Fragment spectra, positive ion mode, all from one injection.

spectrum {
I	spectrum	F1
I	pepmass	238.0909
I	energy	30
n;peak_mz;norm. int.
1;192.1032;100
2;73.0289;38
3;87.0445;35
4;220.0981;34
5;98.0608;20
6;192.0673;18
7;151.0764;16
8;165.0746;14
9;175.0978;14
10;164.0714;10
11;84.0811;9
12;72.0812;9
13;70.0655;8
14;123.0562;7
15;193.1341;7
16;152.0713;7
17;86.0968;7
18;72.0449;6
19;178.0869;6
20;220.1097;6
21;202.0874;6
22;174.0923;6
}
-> Tentative composition C11H13N2O4+. What was isolated is the M+1 isotope of that ion.

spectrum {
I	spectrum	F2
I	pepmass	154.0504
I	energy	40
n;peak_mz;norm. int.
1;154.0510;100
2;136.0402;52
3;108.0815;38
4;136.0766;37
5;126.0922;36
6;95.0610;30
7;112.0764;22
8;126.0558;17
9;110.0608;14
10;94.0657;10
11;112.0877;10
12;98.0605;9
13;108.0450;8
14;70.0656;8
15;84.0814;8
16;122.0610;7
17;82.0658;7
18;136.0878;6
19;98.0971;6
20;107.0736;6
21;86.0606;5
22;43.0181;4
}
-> Likely formula C7H7NO3 ([M+H]+, ion C7H8NO3+).

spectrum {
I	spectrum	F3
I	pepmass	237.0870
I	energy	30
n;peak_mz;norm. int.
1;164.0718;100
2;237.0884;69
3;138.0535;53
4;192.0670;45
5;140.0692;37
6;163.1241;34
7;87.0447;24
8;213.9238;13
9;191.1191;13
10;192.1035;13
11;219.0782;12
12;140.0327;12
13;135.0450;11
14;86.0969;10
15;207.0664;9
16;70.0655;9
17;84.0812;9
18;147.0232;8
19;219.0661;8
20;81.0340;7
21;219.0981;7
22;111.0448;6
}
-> Tentative composition C11H13N2O4+. A better scan would help confirm this. Confidence 0.88.
Peak formulas, by exact mass: 237.0884: C11H13N2O4+ precursor | 219.0782: C11H11N2O3+ | 192.0670: C10H10NO3+ | 164.0718: C9H10NO2+ | 135.0450: C8H7O2+ | 111.0448: C6H7O2+ | 87.0447: C4H7O2+ | 84.0812: C5H10N+ | 81.0340: C5H5O+ | 70.0655: C4H8N+

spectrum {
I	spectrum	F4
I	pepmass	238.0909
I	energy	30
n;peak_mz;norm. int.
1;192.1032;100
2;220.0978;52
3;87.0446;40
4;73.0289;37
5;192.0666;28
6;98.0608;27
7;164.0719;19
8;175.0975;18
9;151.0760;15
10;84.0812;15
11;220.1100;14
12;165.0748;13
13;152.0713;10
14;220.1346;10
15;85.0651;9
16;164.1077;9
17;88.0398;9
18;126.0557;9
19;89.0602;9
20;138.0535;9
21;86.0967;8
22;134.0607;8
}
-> Tentative composition C11H13N2O4+. What was isolated is the M+1 isotope of that ion.

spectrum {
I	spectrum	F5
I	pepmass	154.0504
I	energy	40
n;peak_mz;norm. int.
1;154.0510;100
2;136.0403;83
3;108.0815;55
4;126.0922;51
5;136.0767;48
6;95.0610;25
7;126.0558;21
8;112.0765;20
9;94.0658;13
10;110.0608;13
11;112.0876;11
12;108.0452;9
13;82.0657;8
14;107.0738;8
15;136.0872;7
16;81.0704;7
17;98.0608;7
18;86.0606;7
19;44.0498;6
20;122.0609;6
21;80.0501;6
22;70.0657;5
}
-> Likely formula C7H7NO3 ([M+H]+, ion C7H8NO3+).

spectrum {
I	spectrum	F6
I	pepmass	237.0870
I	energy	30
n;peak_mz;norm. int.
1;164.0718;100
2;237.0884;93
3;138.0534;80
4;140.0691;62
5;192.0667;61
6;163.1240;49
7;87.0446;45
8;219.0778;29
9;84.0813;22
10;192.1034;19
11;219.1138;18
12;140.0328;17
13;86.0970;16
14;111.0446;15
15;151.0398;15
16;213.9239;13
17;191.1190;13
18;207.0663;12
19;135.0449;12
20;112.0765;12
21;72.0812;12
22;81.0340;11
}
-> Tentative composition C11H13N2O4+. Confidence 0.89.
Peak formulas, by exact mass: 237.0884: C11H13N2O4+ precursor | 219.0778: C11H11N2O3+ | 192.0667: C10H10NO3+ | 164.0718: C9H10NO2+ | 151.0398: C8H7O3+ | 135.0449: C8H7O2+ | 112.0765: C6H10NO+ | 111.0446: C6H7O2+ | 87.0446: C4H7O2+ | 84.0813: C5H10N+ | 81.0340: C5H5O+

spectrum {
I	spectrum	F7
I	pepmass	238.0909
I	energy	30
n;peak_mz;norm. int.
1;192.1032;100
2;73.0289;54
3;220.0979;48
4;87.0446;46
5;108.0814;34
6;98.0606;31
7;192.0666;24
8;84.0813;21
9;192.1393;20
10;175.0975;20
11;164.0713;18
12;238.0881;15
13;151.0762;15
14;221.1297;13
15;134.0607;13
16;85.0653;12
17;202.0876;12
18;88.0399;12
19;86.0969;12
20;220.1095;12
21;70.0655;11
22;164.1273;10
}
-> Tentative composition C11H13N2O4+. What was isolated is the M+1 isotope of that ion. Confidence 0.76.

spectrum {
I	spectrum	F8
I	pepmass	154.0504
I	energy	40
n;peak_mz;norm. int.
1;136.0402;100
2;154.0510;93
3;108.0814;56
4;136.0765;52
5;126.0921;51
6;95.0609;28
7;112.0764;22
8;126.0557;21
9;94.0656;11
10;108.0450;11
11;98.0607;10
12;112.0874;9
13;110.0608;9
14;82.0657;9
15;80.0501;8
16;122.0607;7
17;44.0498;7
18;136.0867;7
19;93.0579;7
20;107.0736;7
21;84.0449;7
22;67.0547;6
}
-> Likely formula C7H7NO3 ([M+H]+, ion C7H8NO3+).

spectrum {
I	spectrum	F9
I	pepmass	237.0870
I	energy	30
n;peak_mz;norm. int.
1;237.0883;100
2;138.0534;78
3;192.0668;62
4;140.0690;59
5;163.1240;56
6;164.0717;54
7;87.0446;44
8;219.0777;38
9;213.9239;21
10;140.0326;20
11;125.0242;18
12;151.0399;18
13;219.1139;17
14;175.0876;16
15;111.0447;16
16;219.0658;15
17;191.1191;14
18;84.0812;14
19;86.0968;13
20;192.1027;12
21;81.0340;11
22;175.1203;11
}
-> Tentative composition C11H13N2O4+. A better scan would help confirm this.

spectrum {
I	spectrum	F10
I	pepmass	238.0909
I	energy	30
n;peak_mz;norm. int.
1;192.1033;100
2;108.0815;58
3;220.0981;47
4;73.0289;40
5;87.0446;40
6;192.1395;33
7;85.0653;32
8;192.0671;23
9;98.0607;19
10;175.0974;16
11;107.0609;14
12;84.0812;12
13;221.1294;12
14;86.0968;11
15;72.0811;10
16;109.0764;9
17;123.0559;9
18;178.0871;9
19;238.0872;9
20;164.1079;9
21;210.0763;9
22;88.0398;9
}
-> Tentative composition C11H13N2O4+. What was isolated is the M+1 isotope of that ion. Confidence 0.75.

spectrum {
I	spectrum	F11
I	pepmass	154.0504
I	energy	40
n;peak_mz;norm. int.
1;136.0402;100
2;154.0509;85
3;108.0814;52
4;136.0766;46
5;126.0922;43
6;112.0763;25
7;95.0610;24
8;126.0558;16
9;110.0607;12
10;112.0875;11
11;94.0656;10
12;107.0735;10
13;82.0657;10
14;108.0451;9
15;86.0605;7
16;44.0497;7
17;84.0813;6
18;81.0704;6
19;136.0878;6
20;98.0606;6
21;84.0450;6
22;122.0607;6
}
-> Likely formula C7H7NO3 ([M+H]+, ion C7H8NO3+).

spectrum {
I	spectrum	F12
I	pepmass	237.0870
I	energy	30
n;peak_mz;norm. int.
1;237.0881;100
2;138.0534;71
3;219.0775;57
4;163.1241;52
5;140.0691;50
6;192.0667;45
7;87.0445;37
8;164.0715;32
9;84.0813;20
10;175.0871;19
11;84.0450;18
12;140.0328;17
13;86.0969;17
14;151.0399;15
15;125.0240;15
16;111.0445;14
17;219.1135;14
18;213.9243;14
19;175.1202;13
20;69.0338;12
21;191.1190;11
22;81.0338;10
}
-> Tentative composition C11H13N2O4+. A better scan would help confirm this. Confidence 0.87.
Peak formulas, by exact mass: 237.0881: C11H13N2O4+ precursor | 219.0775: C11H11N2O3+ | 192.0667: C10H10NO3+ | 175.0871: C10H11N2O+ | 164.0715: C9H10NO2+ | 151.0399: C8H7O3+ | 125.0240: C6H5O3+ | 111.0445: C6H7O2+ | 87.0445: C4H7O2+ | 84.0813: C5H10N+ | 84.0450: C4H6NO+ | 81.0338: C5H5O+ | 69.0338: C4H5O+

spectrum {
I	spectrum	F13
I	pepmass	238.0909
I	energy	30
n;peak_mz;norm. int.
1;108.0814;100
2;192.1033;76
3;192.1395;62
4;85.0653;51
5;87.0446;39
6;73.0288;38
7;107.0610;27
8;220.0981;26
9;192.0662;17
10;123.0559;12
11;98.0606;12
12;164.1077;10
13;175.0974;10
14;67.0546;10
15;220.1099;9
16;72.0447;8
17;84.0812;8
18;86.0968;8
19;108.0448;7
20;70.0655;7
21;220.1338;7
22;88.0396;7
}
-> Tentative composition C11H13N2O4+. What was isolated is the M+1 isotope of that ion. Confidence 0.82.

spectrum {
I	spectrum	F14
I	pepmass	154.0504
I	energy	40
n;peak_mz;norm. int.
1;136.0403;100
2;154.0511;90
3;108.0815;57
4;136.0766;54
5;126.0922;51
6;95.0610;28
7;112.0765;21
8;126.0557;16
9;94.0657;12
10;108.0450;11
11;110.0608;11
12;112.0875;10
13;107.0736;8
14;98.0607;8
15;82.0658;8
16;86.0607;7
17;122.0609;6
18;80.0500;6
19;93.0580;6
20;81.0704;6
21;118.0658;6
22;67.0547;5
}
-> Likely formula C7H7NO3 ([M+H]+, ion C7H8NO3+).

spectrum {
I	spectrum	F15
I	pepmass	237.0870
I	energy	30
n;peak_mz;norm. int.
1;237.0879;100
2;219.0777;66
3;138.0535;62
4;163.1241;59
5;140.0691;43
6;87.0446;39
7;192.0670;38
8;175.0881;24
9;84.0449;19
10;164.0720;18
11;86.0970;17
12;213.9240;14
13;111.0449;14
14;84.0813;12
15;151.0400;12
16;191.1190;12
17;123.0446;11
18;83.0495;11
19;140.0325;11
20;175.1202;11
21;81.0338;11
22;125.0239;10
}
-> Tentative composition C11H13N2O4+. A better scan would help confirm this. Confidence 0.87.
Peak formulas, by exact mass: 237.0879: C11H13N2O4+ precursor | 219.0777: C11H11N2O3+ | 192.0670: C10H10NO3+ | 175.0881: C10H11N2O+ | 164.0720: C9H10NO2+ | 151.0400: C8H7O3+ | 125.0239: C6H5O3+ | 123.0446: C7H7O2+ | 111.0449: C6H7O2+ | 87.0446: C4H7O2+ | 84.0813: C5H10N+ | 84.0449: C4H6NO+ | 83.0495: C5H7O+ | 81.0338: C5H5O+

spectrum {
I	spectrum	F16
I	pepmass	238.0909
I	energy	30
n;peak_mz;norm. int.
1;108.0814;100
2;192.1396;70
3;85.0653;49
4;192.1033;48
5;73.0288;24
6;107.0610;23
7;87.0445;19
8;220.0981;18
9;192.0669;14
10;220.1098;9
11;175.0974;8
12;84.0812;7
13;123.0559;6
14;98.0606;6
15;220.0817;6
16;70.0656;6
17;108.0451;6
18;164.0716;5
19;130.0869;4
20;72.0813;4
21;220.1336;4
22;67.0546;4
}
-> Tentative composition C11H13N2O4+. What was isolated is the M+1 isotope of that ion. Confidence 0.80.

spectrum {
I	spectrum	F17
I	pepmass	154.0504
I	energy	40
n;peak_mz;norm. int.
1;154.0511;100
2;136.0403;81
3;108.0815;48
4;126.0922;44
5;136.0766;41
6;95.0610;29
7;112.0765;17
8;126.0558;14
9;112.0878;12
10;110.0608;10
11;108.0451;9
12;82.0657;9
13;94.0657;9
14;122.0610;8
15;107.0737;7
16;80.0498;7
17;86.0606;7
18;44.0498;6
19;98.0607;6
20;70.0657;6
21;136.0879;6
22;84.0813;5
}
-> Likely formula C7H7NO3 ([M+H]+, ion C7H8NO3+).

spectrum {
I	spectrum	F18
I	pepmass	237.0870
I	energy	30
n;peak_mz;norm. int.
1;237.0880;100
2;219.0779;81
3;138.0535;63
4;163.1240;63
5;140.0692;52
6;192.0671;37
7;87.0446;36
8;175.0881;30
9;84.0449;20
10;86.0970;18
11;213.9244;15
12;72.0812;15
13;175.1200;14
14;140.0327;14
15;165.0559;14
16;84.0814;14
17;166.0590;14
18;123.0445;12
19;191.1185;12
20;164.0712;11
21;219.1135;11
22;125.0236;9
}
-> Tentative composition C11H13N2O4+. A better scan would help confirm this. Confidence 0.87.
Peak formulas, by exact mass: 237.0880: C11H13N2O4+ precursor | 219.0779: C11H11N2O3+ | 192.0671: C10H10NO3+ | 175.0881: C10H11N2O+ | 165.0559: C9H9O3+ | 164.0712: C9H10NO2+ | 125.0236: C6H5O3+ | 123.0445: C7H7O2+ | 87.0446: C4H7O2+ | 84.0814: C5H10N+ | 84.0449: C4H6NO+

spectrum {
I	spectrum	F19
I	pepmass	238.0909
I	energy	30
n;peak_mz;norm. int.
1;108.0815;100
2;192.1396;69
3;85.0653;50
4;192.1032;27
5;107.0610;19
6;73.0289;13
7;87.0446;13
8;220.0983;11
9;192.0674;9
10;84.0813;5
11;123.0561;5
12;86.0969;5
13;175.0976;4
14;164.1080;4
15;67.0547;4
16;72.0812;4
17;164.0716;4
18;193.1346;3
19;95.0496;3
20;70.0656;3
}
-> Tentative composition C11H13N2O4+. What was isolated is the M+1 isotope of that ion. Confidence 0.81.

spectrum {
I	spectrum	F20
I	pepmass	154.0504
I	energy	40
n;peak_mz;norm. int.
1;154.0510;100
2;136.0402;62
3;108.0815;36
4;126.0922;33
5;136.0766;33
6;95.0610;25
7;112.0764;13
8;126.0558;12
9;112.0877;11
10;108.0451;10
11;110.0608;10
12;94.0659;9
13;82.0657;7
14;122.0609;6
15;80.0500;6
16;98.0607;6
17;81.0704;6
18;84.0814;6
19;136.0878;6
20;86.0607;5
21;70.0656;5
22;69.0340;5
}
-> Likely formula C7H7NO3 ([M+H]+, ion C7H8NO3+).

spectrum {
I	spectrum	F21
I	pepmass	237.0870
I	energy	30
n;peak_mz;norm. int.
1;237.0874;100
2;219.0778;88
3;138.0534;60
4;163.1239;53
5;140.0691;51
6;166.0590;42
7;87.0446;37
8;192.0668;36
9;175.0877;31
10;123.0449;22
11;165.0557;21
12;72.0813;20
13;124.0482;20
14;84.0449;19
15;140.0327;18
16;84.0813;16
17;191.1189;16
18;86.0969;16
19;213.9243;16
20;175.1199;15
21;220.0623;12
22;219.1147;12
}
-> Tentative composition C11H13N2O4+. A better scan would help confirm this.

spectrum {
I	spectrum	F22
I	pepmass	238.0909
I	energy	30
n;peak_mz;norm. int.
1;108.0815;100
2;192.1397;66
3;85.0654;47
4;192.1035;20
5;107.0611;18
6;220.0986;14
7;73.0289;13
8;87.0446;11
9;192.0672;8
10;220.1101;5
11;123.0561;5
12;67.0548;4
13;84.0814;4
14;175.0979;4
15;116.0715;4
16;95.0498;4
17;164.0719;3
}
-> Tentative composition C11H13N2O4+. What was isolated is the M+1 isotope of that ion. Confidence 0.81.

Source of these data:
Mass spectrometer: Thermo Orbitrap Exploris 480
Extract: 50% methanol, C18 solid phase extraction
Clinical group: ME/CFS patient
Material: feces
Run details: chromatography: Reversed phase; CORTECS UPLC T3 (50 x 2.1mm, 1.6um); sample source: Fecal sample; condition: MECFS
Dataset: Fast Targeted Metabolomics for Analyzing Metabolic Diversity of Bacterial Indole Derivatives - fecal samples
